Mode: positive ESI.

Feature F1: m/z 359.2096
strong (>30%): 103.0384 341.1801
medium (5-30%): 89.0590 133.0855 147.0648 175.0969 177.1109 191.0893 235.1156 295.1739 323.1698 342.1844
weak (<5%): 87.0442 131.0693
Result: Likely magnesium adduct ion: MgC17H35O4S+. Confidence 0.81. RT = 2.5 min

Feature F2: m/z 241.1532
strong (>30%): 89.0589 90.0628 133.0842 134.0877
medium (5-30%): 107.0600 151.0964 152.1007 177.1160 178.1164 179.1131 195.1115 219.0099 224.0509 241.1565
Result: Ion formula probably C12H21N2O3+. A better scan would help confirm this. RT = 2.2 min

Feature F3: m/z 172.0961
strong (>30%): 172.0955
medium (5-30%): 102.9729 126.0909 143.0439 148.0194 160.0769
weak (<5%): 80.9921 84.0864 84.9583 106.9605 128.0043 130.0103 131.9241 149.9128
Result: Ion formula C8H14NO3+; adduct and structure open. A better scan would help confirm this. RT = 2.4 min

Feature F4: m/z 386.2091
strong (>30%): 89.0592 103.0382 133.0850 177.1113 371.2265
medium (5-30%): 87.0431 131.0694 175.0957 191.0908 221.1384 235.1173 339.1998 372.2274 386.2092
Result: Likely magnesium adduct ion: MgC13H34N2O9+. Confidence 0.74. RT = 2.6 min

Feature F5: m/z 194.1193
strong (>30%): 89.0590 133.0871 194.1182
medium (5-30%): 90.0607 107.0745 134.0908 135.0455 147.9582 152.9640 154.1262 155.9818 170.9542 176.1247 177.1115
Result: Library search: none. No formula scored well. Losses from the precursor: C3H9N to 135.0455. Fragments with one fitting formula: 89.0590 C4H9O2+. RT = 1.7 min

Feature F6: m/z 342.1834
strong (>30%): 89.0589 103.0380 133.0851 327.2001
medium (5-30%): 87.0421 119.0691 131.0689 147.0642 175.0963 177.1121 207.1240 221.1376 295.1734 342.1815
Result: Likely magnesium adduct ion: MgC18H28N3S+. Confidence 0.64. RT = 2.5 min

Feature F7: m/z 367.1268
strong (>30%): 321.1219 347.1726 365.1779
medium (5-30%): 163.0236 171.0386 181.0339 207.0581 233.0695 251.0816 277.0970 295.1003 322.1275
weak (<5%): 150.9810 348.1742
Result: Ion formula probably C20H19N2O5+. A better scan would help confirm this. Much of the strong signal is not assigned to this ion. RT = 2.3 min

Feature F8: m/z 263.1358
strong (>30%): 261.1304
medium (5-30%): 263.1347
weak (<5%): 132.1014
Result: Ion formula probably C12H20N2NaO3+. This ion alone may not settle the call. RT = 2.1 min

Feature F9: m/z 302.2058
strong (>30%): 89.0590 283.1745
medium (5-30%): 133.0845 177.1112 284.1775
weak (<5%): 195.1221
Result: Likely magnesium adduct ion: MgC16H31O2Na+. Confidence 0.53. RT = 2.3 min

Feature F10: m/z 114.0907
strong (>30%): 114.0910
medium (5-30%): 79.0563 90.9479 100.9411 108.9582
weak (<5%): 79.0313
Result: Ion formula C6H12NO+; adduct and structure open. A better scan would help confirm this. RT = 2.0 min

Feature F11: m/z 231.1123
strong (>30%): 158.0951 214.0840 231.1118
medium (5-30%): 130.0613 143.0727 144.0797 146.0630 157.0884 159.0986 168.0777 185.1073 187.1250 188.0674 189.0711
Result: Ion formula C13H15N2O2+; adduct and structure open. A better scan would help confirm this. RT = 2.4 min

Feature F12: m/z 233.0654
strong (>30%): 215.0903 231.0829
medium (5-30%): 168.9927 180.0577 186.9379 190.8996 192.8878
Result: Ion formula probably C8H10N4NaO3+. This ion alone may not settle the call. RT = 1.8 min

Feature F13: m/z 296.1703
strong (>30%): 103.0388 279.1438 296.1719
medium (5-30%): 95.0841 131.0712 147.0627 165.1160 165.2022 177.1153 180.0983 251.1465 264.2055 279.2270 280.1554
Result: Ion formula probably C12H26NO7+. A better scan would help confirm this. RT = 2.6 min

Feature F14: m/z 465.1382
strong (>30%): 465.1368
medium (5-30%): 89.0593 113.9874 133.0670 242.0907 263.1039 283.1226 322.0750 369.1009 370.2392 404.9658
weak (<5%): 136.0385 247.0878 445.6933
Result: Ion formula probably C20H26NaO11+. A better scan would help confirm this. RT = 2.2 min

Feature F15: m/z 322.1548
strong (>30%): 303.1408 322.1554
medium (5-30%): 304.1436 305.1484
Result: Ion formula probably C19H20N3O2+. A better scan would help confirm this. RT = 2.2 min

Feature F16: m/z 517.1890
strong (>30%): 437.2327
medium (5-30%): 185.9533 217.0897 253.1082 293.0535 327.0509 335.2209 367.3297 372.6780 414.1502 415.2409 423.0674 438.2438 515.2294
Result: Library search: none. No formula scored well. Losses from the precursor: SO3 to 437.2327. RT = 2.5 min

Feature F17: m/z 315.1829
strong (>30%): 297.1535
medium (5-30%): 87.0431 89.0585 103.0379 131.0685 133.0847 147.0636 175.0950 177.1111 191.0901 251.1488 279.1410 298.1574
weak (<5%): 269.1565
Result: Likely magnesium adduct ion: MgC15H31O3S+. Confidence 0.50. RT = 2.3 min

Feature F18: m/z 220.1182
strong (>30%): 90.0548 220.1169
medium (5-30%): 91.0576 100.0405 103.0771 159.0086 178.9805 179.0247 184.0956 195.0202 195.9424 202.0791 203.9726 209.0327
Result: Tentatively pantothenic acid, CC(C)(CO)C(O)C(=O)NCCC(=O)O or a related isomer (C9H17NO5, [M+H]+). RT = 1.5 min

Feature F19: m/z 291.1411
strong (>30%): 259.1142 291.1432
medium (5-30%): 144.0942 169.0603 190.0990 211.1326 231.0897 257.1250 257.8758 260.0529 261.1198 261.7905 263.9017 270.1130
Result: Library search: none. No formula scored well. Losses from the precursor: CH4O to 259.1142. Fragments with one fitting formula: 169.0603 C7H9N2O3+. RT = 2.2 min

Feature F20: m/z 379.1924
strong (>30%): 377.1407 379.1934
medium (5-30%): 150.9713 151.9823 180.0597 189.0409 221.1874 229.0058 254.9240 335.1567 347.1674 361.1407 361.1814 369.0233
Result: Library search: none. No formula scored well. Losses from the precursor: H2O to 361.1814. RT = 2.5 min

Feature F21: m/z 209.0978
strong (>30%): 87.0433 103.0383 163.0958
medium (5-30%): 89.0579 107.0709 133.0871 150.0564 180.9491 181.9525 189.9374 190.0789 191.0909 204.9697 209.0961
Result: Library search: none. No formula scored well. Fragments with one fitting formula: 107.0709 C4H11O3+. RT = 1.8 min

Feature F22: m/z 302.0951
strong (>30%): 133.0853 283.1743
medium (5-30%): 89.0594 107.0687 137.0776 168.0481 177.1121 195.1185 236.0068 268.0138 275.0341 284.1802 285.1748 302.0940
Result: Ion formula probably C15H16N3O2S+. A better scan would help confirm this. Much of the strong signal is not assigned to this ion. RT = 2.4 min

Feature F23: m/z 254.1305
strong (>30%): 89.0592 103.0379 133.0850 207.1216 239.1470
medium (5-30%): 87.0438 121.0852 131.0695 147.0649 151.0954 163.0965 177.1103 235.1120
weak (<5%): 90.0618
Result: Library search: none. No formula scored well. RT = 2.1 min

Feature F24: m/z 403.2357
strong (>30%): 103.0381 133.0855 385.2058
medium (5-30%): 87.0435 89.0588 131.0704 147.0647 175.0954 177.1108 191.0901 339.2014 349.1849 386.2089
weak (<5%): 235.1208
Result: Likely magnesium adduct ion: MgC14H36N4O6Na+. Confidence 0.73. RT = 2.6 min

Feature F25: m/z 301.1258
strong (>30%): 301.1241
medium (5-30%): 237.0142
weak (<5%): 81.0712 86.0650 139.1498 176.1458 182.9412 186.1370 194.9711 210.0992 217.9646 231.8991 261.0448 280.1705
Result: Ion formula probably C12H22NaO7+. This ion alone may not settle the call. RT = 2.5 min

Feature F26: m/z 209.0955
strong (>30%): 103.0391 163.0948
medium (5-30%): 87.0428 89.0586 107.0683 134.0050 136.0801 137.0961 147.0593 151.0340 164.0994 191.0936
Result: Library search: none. No formula scored well. Fragments with one fitting formula: 103.0391 C4H7O3+, 89.0586 C4H9O2+. RT = 1.8 min

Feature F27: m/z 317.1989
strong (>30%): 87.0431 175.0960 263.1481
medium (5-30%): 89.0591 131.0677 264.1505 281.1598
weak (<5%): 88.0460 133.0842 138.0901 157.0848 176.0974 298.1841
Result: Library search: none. No formula scored well. Fragments with one fitting formula: 89.0591 C4H9O2+, 87.0431 C4H7O2+. RT = 2.2 min

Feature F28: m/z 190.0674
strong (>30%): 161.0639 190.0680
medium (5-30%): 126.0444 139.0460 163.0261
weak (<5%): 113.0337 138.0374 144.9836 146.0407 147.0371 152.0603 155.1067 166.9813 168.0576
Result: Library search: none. No formula scored well. Fragments with one fitting formula: 113.0337 C4H5N2O2+. RT = 2.5 min

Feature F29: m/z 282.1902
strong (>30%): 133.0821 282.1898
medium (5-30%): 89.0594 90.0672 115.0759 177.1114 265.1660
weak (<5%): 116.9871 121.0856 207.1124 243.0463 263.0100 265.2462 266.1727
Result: Ion formula probably C12H28NO6+. A better scan would help confirm this. RT = 2.6 min

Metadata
Source: Homo sapiens
Instrument: maXis impact HD
Preparation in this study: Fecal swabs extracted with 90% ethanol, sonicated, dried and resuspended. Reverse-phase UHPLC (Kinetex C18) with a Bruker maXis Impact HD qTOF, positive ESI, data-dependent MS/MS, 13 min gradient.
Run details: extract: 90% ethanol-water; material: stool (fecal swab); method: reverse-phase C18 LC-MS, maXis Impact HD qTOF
Title: American Gut Phase 1 - Metabolomics
